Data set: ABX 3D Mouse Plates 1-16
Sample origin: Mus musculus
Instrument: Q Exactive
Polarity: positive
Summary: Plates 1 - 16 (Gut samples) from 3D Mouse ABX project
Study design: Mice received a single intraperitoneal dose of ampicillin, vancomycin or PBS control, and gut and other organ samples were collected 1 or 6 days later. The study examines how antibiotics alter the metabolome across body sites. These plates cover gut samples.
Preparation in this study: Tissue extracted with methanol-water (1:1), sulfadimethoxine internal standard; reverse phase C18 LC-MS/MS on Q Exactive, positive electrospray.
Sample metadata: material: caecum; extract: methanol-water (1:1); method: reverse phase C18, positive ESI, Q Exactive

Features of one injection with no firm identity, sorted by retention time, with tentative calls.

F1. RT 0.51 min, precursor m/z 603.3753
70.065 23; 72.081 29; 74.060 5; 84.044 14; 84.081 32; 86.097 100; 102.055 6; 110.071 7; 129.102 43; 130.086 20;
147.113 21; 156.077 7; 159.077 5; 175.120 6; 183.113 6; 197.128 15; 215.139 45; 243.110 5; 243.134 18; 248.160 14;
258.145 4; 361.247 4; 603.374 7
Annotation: Tentative formulas, best first: C32H51N4O7+ (score 0.13, explains 100%). By mass alone: 156.077 C6H10N3O2+, 147.113 C6H15N2O2+, 130.086 C6H12NO2+, 110.071 C5H8N3+, 102.055 C4H8NO2+, 86.097 C5H12N+, 84.081 C5H10N+, 84.044 C4H6NO+, 74.060 C3H8NO+, 72.081 C4H10N+, 70.065 C4H8N+.

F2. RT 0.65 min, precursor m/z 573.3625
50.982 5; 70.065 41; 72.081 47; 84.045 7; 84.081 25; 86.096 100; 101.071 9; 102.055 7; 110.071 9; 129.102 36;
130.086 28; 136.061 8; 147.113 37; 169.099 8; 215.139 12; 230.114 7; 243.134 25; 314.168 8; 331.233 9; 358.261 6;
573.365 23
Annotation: By mass alone: 147.113 C6H15N2O2+, 130.086 C6H12NO2+, 110.071 C5H8N3+, 102.055 C4H8NO2+, 101.071 C4H9N2O+, 86.096 C5H12N+, 84.081 C5H10N+, 84.045 C4H6NO+, 72.081 C4H10N+, 70.065 C4H8N+.

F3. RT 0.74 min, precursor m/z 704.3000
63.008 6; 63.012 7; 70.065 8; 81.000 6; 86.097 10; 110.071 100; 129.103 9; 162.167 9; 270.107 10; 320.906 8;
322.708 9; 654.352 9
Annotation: By mass alone: 110.071 C5H8N3+, 86.097 C5H12N+, 70.065 C4H8N+.
